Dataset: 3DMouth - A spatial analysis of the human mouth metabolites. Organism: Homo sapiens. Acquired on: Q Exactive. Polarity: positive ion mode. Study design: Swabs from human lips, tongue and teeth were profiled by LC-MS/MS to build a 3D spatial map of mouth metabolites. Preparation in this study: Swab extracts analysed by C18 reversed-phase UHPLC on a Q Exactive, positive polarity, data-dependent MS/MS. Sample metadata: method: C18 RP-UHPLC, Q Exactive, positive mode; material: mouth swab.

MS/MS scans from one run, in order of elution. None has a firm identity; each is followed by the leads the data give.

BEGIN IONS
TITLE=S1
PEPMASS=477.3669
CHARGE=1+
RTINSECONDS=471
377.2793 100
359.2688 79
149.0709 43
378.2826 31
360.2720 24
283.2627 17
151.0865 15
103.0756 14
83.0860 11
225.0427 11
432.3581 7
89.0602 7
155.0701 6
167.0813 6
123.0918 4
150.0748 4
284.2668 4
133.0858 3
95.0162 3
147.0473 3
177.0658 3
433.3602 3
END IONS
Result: Ion formula probably C28H49N2O4+.
Peak formulas, by exact mass: 83.0860 C6H11+ | 103.0756 C5H11O2+ | 123.0918 C7H11N2+ | 149.0709 C8H9N2O+ | 151.0865 C8H11N2O+ | 167.0813 C8H11N2O2+ | 283.2627 C18H35O2+ | 359.2688 C22H35N2O2+ | 377.2793 C22H37N2O3+

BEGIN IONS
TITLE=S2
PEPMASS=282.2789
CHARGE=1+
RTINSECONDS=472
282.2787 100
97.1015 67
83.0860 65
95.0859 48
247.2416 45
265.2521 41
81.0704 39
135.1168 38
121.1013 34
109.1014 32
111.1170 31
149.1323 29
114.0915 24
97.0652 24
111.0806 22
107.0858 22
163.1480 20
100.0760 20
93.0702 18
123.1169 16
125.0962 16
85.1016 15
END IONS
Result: A weak lead: FA 18:1 amide, C18H35NO, [M+H]+.
Peak formulas, by exact mass: 81.0704 C6H9+ | 83.0860 C6H11+ | 85.1016 C6H13+ | 93.0702 C7H9+ | 95.0859 C7H11+ | 97.0652 C6H9O+ | 97.1015 C7H13+ | 100.0760 C5H10NO+ | 107.0858 C8H11+ | 109.1014 C8H13+ | 111.0806 C7H11O+ | 111.1170 C8H15+ | 114.0915 C6H12NO+ | 121.1013 C9H13+ | 123.1169 C9H15+ | 125.0962 C8H13O+ | 135.1168 C10H15+ | 149.1323 C11H17+ | 247.2416 C18H31+ | 265.2521 C18H33O+ | 282.2787 precursor

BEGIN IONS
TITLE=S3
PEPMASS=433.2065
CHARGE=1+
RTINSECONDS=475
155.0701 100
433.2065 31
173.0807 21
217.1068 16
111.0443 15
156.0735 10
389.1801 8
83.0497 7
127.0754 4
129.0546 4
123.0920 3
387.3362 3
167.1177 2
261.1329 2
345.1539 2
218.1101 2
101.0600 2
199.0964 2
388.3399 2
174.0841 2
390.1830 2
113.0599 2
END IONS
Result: Tentatively 1,4,7,14,17,20-hexaoxacyclohexacosane-8,13,21,26-tetrone, O=C1CCCCC(=O)OCCOCCOC(=O)CCCCC(=O)OCCOCCO1 (C20H32O10, [M+H]+). Class: Carboxylic acids and derivatives.
Chance of each structure for C20H32O10 [M+H]+: 1,4,7,14,17,20-hexaoxacyclohexacosane-8,13,21,26-tetrone, O=C1CCCCC(=O)OCCOCCOC(=O)CCCCC(=O)OCCOCCO1 67% | something else 33%
Peak formulas, by exact mass: 83.0497 C5H7O+ | 111.0443 C6H7O2+ | 127.0754 C7H11O2+ | 217.1068 C10H17O5+ | 389.1801 C18H29O9+ | 433.2065 precursor

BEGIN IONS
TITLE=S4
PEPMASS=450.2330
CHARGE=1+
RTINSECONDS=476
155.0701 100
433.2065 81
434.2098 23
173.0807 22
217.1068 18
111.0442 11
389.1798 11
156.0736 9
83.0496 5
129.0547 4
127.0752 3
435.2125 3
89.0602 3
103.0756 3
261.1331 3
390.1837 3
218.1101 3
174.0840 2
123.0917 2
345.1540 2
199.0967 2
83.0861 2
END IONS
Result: [M+NH4]+ of C20H32O10, probably 1,4,7,14,17,20-hexaoxacyclohexacosane-8,13,21,26-tetrone, O=C1CCCCC(=O)OCCOCCOC(=O)CCCCC(=O)OCCOCCO1. Class: Carboxylic acids and derivatives.
Chance of each structure for C20H32O10 [M+NH4]+: 1,4,7,14,17,20-hexaoxacyclohexacosane-8,13,21,26-tetrone, O=C1CCCCC(=O)OCCOCCOC(=O)CCCCC(=O)OCCOCCO1 74% | something else 26%
Peak formulas, by exact mass: 83.0496 C5H7O+ | 111.0442 C6H7O2+ | 217.1068 C10H17O5+ | 389.1798 C18H29O9+ | 433.2065 C20H33O10+

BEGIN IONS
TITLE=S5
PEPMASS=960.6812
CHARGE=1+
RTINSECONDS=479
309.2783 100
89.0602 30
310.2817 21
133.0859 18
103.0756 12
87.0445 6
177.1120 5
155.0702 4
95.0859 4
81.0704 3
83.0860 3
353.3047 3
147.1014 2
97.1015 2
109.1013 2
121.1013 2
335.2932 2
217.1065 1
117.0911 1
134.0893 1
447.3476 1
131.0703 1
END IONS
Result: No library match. Formula: undetermined. Low-mass fragments fit 89.0602 C4H9O2+, 87.0445 C4H7O2+.

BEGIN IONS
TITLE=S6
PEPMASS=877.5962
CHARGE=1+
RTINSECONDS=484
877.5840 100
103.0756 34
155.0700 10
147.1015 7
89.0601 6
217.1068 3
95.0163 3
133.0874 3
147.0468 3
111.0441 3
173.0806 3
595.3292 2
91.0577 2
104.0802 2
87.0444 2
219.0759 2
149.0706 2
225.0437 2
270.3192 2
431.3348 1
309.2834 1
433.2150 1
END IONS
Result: Ion C44H86NaO15+, likely [M+Na]+ of C44H86O15; structure open. Another ion of the same compound would help confirm this.
Peak formulas, by exact mass: 87.0444 C4H7O2+ | 89.0601 C4H9O2+ | 103.0756 C5H11O2+ | 111.0441 C6H7O2+ | 133.0874 C6H13O3+ | 147.1015 C7H15O3+ | 877.5840 precursor

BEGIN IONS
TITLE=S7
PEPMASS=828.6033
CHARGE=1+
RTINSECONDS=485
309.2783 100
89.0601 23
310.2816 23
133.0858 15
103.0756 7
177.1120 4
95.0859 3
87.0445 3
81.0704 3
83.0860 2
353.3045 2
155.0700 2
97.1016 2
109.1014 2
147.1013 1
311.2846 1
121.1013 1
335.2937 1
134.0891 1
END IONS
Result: [M+NH4]+ of C42H82O14; a weak lead is CCCCCCCCC=CCCCCCCCC(=O)OCCOCCOCCOCCOCCOCCOCCOCCOCCOCCOCCOCCO or something close to it.
Chance of each structure for C42H82O14 [M+NH4]+: CCCCCCCCC=CCCCCCCCC(=O)OCCOCCOCCOCCOCCOCCOCCOCCOCCOCCOCCOCCO 68% | something else 32%
Peak formulas, by exact mass: 89.0601 C4H9O2+ | 103.0756 C5H11O2+ | 133.0858 C6H13O3+ | 177.1120 C8H17O4+ | 309.2783 C20H37O2+

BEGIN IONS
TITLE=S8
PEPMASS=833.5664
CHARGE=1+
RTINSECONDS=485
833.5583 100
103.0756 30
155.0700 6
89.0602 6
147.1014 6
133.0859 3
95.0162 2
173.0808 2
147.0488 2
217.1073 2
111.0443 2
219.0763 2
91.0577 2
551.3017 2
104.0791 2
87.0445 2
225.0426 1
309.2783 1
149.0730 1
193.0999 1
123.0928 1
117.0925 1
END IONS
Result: [M+Na]+ of C42H82O14; a weak lead is CCCCCCCCC=CCCCCCCCC(=O)OCCOCCOCCOCCOCCOCCOCCOCCOCCOCCOCCOCCO or something close to it. Another ion of the same compound would help confirm this.
Peak formulas, by exact mass: 87.0445 C4H7O2+ | 89.0602 C4H9O2+ | 103.0756 C5H11O2+ | 111.0443 C6H7O2+ | 133.0859 C6H13O3+ | 147.1014 C7H15O3+ | 833.5583 precursor

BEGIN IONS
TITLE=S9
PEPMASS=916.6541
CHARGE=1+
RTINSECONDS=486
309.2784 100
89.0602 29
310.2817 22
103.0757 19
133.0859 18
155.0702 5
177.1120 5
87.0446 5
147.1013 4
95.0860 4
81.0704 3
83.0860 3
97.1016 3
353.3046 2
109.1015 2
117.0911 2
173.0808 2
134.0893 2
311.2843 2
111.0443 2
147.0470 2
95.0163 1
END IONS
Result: [M+NH4]+ of C46H90O16; probably CCCCCCCCC=CCCCCCCCC(=O)OCCOCCOCCOCCOCCOCCOCCOCCOCCOCCOCCOCCOCCOCCO or a near isomer.
Chance of each structure for C46H90O16 [M+NH4]+: CCCCCCCCC=CCCCCCCCC(=O)OCCOCCOCCOCCOCCOCCOCCOCCOCCOCCOCCOCCOCCOCCO 72% | something else 28%
Peak formulas, by exact mass: 87.0446 C4H7O2+ | 89.0602 C4H9O2+ | 103.0757 C5H11O2+ | 133.0859 C6H13O3+ | 177.1120 C8H17O4+ | 309.2784 C20H37O2+

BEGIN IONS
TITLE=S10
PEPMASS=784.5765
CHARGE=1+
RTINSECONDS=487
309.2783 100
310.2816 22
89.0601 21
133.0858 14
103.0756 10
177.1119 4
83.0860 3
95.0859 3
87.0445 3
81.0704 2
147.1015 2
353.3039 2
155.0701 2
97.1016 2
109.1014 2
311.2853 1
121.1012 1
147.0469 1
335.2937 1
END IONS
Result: Ion C40H82NO13+, likely [M+NH4]+ of C40H78O13; structure open.
Chance of each structure for C40H78O13 [M+NH4]+: CCCCCCCCC=CCCCCCCCC(=O)OCCOCCOCCOCCOCCOCCOCCOCCOCCOCCOCCO (in silico) 11% | something else 89%
Peak formulas, by exact mass: 89.0601 C4H9O2+ | 103.0756 C5H11O2+ | 133.0858 C6H13O3+ | 177.1119 C8H17O4+ | 309.2783 C20H37O2+

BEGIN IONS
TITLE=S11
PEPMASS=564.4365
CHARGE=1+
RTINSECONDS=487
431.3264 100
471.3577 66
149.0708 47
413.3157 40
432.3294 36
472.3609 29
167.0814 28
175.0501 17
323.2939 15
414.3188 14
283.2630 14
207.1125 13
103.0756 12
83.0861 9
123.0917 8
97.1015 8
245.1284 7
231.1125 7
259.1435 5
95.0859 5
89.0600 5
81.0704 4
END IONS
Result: Ion formula probably C32H58N3O5+. Another ion of the same compound would help confirm this.
Peak formulas, by exact mass: 81.0704 C6H9+ | 83.0861 C6H11+ | 95.0859 C7H11+ | 97.1015 C7H13+ | 103.0756 C5H11O2+ | 123.0917 C7H11N2+ | 149.0708 C8H9N2O+ | 167.0814 C8H11N2O2+ | 175.0501 C9H7N2O2+ | 207.1125 C11H15N2O2+ | 231.1125 C13H15N2O2+ | 245.1284 C14H17N2O2+ | 259.1435 C15H19N2O2+ | 283.2630 C18H35O2+ | 323.2939 C21H39O2+ | 431.3264 C26H43N2O3+ | 471.3577 C29H47N2O3+

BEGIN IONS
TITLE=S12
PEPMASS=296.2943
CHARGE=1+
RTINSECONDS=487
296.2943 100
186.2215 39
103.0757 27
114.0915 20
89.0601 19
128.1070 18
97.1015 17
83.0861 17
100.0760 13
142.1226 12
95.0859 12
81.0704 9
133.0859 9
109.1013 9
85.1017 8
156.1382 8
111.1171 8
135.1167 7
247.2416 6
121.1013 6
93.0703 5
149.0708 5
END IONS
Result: Ion C19H38NO+, likely [M+H]+ of C19H37NO; structure open.
Peak formulas, by exact mass: 81.0704 C6H9+ | 83.0861 C6H11+ | 85.1017 C6H13+ | 93.0703 C7H9+ | 95.0859 C7H11+ | 97.1015 C7H13+ | 100.0760 C5H10NO+ | 109.1013 C8H13+ | 111.1171 C8H15+ | 114.0915 C6H12NO+ | 121.1013 C9H13+ | 128.1070 C7H14NO+ | 135.1167 C10H15+ | 142.1226 C8H16NO+ | 156.1382 C9H18NO+ | 186.2215 C12H28N+ | 247.2416 C18H31+ | 296.2943 precursor

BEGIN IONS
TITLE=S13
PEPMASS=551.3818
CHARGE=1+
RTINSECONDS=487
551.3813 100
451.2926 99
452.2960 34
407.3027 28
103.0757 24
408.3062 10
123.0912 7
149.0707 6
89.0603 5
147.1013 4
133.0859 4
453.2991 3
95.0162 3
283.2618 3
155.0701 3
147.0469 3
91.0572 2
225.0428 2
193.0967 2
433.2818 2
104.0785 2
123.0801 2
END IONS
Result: Ion formula probably C32H52N2NaO4+. Another ion of the same compound would help confirm this.
Peak formulas, by exact mass: 103.0757 C5H11O2+ | 123.0912 C7H11N2+ | 147.1013 C7H15O3+ | 149.0707 C8H9N2O+ | 451.2926 C26H40N2NaO3+ | 551.3813 precursor

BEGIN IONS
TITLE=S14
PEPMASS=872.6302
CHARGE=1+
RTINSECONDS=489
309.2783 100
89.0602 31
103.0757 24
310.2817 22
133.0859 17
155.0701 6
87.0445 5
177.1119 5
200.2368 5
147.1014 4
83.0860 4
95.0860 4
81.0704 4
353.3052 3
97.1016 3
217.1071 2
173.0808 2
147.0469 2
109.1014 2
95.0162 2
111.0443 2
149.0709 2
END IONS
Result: Ion C44H90NO15+, likely [M+NH4]+ of C44H86O15; structure open.
Chance of each structure for C44H86O15 [M+NH4]+: CCCCCCCCC=CCCCCCCCC(=O)OCCOCCOCCOCCOCCOCCOCCOCCOCCOCCOCCOCCOCCO (in silico) 21% | something else 79%
Peak formulas, by exact mass: 87.0445 C4H7O2+ | 89.0602 C4H9O2+ | 103.0757 C5H11O2+ | 133.0859 C6H13O3+ | 147.1014 C7H15O3+ | 177.1119 C8H17O4+ | 200.2368 C13H30N+ | 309.2783 C20H37O2+

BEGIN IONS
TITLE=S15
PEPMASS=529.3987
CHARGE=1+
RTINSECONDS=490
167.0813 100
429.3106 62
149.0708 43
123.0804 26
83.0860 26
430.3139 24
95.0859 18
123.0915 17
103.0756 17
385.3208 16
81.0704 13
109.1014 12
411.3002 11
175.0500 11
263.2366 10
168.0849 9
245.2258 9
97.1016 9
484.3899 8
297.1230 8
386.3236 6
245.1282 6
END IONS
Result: Ion formula probably C32H53N2O4+.
Peak formulas, by exact mass: 81.0704 C6H9+ | 83.0860 C6H11+ | 95.0859 C7H11+ | 97.1016 C7H13+ | 103.0756 C5H11O2+ | 109.1014 C8H13+ | 123.0804 C8H11O+ | 123.0915 C7H11N2+ | 149.0708 C8H9N2O+ | 167.0813 C8H11N2O2+ | 175.0500 C9H7N2O2+ | 245.1282 C14H17N2O2+ | 245.2258 C18H29+ | 263.2366 C18H31O+ | 385.3208 C25H41N2O+ | 411.3002 C26H39N2O2+ | 429.3106 C26H41N2O3+

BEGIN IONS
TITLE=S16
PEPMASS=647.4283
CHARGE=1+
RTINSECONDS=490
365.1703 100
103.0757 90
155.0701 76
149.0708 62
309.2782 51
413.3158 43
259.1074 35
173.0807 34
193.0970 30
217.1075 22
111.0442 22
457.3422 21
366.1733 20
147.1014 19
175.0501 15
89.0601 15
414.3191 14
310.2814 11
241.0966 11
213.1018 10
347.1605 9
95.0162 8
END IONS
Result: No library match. Ranked ion formulas (unconfirmed): C36H59N2O8+, score 0.66. Top candidate: [M+H]+ of C36H58N2O8. Under C36H59N2O8+: peaks explained: 457.3422 C28H45N2O3+, 413.3158 C26H41N2O2+, 365.1703 C18H25N2O6+, 347.1605 C18H23N2O5+, 309.2782 C20H37O2+, 259.1074 C14H15N2O3+, 241.0966 C14H13N2O2+, 217.1075 C10H17O5+, 213.1018 C13H13N2O+, 193.0970 C10H13N2O2+, 175.0501 C9H7N2O2+, 149.0708 C8H9N2O+, 147.1014 C7H15O3+, 111.0442 C6H7O2+, 103.0757 C5H11O2+.

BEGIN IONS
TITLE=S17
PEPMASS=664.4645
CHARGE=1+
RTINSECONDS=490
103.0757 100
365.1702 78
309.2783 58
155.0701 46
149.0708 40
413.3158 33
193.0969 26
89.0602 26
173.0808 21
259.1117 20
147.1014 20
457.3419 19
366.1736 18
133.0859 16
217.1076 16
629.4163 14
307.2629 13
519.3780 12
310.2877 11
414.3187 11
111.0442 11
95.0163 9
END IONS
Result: Ion formula probably C42H64O4P+. The selected precursor is its M+1 isotope peak.

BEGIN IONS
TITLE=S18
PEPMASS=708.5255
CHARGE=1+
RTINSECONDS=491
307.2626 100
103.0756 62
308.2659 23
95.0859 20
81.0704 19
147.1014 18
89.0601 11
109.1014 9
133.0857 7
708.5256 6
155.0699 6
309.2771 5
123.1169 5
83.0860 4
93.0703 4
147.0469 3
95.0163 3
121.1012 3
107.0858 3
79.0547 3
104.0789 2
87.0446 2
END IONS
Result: Ion C37H74NO11+, likely [M+NH4]+ of C37H70O11; structure open.
Chance of each structure for C37H70O11 [M+NH4]+: CCCCCC=CCC=CCCCCCCCC(=O)OCCOCCOCCOCCOCCOCCOCCOCCOCCOC (in silico) 14% | something else 86%
Peak formulas, by exact mass: 81.0704 C6H9+ | 83.0860 C6H11+ | 95.0859 C7H11+ | 103.0756 C5H11O2+ | 109.1014 C8H13+ | 123.1169 C9H15+ | 147.1014 C7H15O3+ | 307.2626 C20H35O2+ | 309.2771 C20H37O2+ | 708.5256 precursor

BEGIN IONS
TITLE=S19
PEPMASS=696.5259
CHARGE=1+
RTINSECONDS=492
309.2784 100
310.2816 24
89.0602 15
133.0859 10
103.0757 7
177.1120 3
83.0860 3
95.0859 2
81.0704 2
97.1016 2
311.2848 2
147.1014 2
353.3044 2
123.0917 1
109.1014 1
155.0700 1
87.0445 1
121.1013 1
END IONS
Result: [M+NH4]+ of C36H70O11; a weak lead is CCCCCCCCC=CCCCCCCCC(=O)OCCOCCOCCOCCOCCOCCOCCOCCOCCO or something close to it. Class: Fatty Acyls.
Chance of each structure for C36H70O11 [M+NH4]+: CCCCCCCCC=CCCCCCCCC(=O)OCCOCCOCCOCCOCCOCCOCCOCCOCCO 65% | something else 35%
Peak formulas, by exact mass: 89.0602 C4H9O2+ | 103.0757 C5H11O2+ | 133.0859 C6H13O3+ | 309.2784 C20H37O2+

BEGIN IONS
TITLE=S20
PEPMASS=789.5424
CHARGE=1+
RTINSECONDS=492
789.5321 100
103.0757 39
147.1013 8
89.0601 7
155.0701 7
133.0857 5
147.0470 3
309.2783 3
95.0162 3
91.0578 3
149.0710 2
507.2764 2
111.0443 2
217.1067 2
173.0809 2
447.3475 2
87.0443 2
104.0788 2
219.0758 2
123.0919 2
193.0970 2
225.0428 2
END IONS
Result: Ion C40H78NaO13+, likely [M+Na]+ of C40H78O13; structure open. Another ion of the same compound would help confirm this.
Peak formulas, by exact mass: 87.0443 C4H7O2+ | 89.0601 C4H9O2+ | 103.0757 C5H11O2+ | 111.0443 C6H7O2+ | 133.0857 C6H13O3+ | 147.1013 C7H15O3+ | 447.3475 C26H48NaO4+ | 789.5321 precursor

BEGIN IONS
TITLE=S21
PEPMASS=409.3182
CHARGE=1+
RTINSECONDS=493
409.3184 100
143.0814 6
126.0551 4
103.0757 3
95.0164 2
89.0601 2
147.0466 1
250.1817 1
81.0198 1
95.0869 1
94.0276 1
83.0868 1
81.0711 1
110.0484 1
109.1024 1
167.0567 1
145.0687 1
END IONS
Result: Ion formula C25H42N2NaO+; adduct and structure open. Another ion of the same compound would help confirm this.

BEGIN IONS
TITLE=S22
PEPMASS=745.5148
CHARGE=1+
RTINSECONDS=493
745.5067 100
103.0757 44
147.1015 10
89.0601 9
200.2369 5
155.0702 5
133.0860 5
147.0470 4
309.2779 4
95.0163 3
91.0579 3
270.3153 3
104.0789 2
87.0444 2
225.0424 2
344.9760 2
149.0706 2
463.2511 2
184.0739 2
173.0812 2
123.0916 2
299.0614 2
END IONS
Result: Ion C38H74NaO12+, likely [M+Na]+ of C38H74O12; structure open. Another ion of the same compound would help confirm this.
Peak formulas, by exact mass: 87.0444 C4H7O2+ | 89.0601 C4H9O2+ | 103.0757 C5H11O2+ | 133.0860 C6H13O3+ | 147.1015 C7H15O3+ | 745.5067 precursor
